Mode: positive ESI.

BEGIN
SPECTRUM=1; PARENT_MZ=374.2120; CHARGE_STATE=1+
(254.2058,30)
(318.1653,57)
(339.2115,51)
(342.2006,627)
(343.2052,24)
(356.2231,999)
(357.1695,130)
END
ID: Tentative composition C22H29FNO3+. This scan alone may not settle the call. Some main peaks are unassigned, so the spectrum may be mixed. Retention time: 16.1 min.

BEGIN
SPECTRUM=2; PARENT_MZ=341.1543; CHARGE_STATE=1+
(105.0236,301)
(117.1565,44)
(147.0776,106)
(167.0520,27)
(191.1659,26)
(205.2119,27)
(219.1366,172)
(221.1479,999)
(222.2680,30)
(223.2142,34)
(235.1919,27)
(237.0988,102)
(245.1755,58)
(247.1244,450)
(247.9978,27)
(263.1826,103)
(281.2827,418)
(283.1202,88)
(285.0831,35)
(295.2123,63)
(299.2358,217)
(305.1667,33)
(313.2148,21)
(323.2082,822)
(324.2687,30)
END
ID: Tentative composition C24H21O2+. This scan alone may not settle the call. Some main peaks are unassigned, so the spectrum may be mixed. Retention time: 15.7 min.

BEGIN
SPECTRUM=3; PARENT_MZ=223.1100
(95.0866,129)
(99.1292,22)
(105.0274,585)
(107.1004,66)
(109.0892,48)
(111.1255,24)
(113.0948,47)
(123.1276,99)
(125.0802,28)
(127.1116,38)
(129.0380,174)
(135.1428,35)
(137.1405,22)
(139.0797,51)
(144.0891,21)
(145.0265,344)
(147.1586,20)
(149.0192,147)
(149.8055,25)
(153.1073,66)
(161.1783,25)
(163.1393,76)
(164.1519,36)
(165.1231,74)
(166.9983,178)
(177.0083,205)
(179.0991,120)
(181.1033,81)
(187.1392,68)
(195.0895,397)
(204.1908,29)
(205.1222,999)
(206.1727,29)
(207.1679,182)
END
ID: Small ions: 165.1231 C6H17N2O3+, 95.0866 C7H11+. No confident formula. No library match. Retention time: 15.6 min.

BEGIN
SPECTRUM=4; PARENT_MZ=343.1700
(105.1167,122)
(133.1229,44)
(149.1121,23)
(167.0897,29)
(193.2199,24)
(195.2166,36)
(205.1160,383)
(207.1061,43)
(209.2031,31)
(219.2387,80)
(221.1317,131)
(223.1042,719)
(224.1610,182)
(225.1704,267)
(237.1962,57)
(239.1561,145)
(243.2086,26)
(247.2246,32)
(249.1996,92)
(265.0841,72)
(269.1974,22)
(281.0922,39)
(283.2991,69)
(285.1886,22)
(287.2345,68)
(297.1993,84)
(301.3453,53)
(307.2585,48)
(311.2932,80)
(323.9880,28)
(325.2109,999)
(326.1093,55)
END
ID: Tentative composition C24H23O2+. This scan alone may not settle the call. Some main peaks are unassigned, so the spectrum may be mixed. Retention time: 15.9 min.

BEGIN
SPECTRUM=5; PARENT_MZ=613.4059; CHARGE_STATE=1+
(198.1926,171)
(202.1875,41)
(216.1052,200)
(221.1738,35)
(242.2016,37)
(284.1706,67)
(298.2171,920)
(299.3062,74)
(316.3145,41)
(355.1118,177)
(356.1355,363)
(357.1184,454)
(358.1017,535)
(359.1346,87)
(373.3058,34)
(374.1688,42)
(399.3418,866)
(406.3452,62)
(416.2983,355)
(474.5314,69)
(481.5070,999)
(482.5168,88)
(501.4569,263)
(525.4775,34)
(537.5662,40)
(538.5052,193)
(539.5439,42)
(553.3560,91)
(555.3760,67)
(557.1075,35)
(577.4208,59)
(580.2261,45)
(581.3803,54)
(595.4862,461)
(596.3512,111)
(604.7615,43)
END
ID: Tentative composition C32H57N2O9+. This scan alone may not settle the call. Retention time: 16.1 min.

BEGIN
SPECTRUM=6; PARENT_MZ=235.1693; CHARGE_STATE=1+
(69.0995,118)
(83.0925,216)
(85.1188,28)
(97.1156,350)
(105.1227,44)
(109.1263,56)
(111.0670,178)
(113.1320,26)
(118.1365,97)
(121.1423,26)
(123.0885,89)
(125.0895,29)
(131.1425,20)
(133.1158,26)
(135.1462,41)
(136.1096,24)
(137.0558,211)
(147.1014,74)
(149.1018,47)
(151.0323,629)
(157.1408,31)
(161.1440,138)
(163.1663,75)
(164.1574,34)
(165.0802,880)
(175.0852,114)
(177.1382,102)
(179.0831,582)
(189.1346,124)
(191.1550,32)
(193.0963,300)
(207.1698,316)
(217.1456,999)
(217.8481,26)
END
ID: The ion is C15H23O2+. This scan alone may not settle the call. Some main peaks are unassigned, so the spectrum may be mixed. Retention time: 16.2 min.

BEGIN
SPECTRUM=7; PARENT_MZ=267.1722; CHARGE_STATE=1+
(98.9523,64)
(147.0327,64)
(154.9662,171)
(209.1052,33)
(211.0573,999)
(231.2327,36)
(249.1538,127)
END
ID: Tentative composition C12H28O4P+. This scan alone may not settle the call. Some main peaks are unassigned, so the spectrum may be mixed. Retention time: 15.5 min.

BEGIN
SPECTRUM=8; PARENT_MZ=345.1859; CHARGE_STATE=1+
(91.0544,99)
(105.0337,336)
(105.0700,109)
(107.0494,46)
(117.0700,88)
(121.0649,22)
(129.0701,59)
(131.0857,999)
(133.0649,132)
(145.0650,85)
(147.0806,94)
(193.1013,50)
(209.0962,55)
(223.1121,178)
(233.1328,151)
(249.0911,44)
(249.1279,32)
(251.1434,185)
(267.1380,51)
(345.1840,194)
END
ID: Fragments: 251.1434 C18H19O+, 131.0857 C10H11+, 105.0337 C7H5O+. Tentative composition C24H25O2+. Confidence 0.84. Retention time: 15.6 min.

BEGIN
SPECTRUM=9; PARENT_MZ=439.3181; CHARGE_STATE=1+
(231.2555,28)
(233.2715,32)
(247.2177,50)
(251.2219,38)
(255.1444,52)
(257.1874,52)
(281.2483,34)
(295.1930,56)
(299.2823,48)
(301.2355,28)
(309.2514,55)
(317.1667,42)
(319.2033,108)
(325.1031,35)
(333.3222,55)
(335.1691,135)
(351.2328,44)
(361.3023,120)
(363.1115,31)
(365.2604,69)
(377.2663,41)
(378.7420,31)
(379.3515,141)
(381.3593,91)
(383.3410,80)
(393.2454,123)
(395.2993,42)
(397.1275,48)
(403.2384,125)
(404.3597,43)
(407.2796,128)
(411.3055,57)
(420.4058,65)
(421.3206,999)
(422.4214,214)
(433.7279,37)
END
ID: The ion is C27H44NaO3+. Another ion of the same compound would help confirm this. Retention time: 16.2 min.

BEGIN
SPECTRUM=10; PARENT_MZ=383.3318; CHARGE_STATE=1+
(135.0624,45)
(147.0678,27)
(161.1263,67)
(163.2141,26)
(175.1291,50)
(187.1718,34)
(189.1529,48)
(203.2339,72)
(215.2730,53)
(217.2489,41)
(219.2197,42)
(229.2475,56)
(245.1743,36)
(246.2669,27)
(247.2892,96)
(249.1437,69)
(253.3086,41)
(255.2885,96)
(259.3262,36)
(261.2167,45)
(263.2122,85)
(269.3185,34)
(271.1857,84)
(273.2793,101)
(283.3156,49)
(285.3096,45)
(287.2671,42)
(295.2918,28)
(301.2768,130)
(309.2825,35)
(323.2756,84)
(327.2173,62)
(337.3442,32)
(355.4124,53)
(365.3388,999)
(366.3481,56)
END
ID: Tentative composition C27H43O+. This scan alone may not settle the call. Some main peaks are unassigned, so the spectrum may be mixed. Retention time: 15.8 min.

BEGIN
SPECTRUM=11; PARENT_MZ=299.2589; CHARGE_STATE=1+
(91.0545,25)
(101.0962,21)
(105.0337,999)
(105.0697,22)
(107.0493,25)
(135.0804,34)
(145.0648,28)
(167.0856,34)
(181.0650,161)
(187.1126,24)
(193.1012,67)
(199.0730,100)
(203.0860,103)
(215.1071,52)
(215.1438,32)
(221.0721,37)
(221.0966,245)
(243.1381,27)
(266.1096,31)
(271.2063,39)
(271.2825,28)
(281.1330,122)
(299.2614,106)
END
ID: Tentative composition C18H35O3+. Another ion of the same compound would help confirm this. Retention time: 15.8 min.

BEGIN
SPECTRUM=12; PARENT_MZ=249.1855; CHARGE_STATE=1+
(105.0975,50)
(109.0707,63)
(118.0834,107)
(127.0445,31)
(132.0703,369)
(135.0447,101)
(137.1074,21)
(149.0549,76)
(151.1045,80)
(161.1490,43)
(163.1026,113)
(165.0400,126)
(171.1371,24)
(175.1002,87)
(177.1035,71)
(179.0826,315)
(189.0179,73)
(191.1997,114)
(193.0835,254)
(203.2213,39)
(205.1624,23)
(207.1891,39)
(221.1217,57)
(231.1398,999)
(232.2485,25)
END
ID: The ion is C16H25O2+. This scan alone may not settle the call. Some main peaks are unassigned, so the spectrum may be mixed. Retention time: 15.9 min.

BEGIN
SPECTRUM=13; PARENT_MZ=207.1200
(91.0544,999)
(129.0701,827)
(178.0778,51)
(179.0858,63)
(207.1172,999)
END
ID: Formula candidates: C13H19S+ (score 0.70, explains 71%). Assuming C13H19S+: main product ions: 129.0701 C10H9+, 91.0544 C7H7+. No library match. Retention time: 15.7 min.

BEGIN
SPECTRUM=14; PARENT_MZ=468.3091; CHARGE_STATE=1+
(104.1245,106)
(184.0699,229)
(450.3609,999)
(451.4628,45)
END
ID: The ion is C22H47NO7P+. This scan alone may not settle the call. Some main peaks are unassigned, so the spectrum may be mixed. Retention time: 16.2 min.

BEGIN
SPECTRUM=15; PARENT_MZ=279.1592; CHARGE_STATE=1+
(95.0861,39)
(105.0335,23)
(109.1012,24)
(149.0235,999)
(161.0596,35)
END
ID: Likely formula C16H22O4 ([M+H]+, ion C16H23O4+). Class: Benzene and substituted derivatives. Confidence 0.99. Retention time: 16.1 min.
Structure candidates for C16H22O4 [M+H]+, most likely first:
Dibutyl phthalate, CCCCOC(=O)c1ccccc1C(=O)OCCCC 30%
Diisobutyl phthalate, CC(C)COC(=O)c1ccccc1C(=O)OCC(C)C 7%
MEHP, CCCCC(CC)COC(=O)c1ccccc1C(=O)O 5%
something else 58%

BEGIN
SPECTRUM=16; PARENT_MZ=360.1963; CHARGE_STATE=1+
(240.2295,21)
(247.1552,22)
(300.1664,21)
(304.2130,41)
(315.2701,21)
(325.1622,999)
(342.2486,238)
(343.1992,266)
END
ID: Tentative composition C24H26NO2+. This scan alone may not settle the call. Retention time: 15.5 min.

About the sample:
Source: Homo sapiens
Acquired on: LTQ Orbitrap Velos
Study design: Lipidomics of primary human airway epithelial cells infected with recombinant icMERS-CoV or mock-treated, sampled over a 0 to 48 h time course. The design compares infected with time-matched mock cells to define the host lipid response.
This injection: time: 48 h; method: lipidomics, positive mode, LC-MS/MS, LTQ Orbitrap Velos; extract: MPLEx chloroform/methanol, lipid phase; material: primary human airway epithelial cells; treatment: icMERS-CoV infection
Study: Primary human airway epithelial cells lipidome response to an icMERS coronavirus
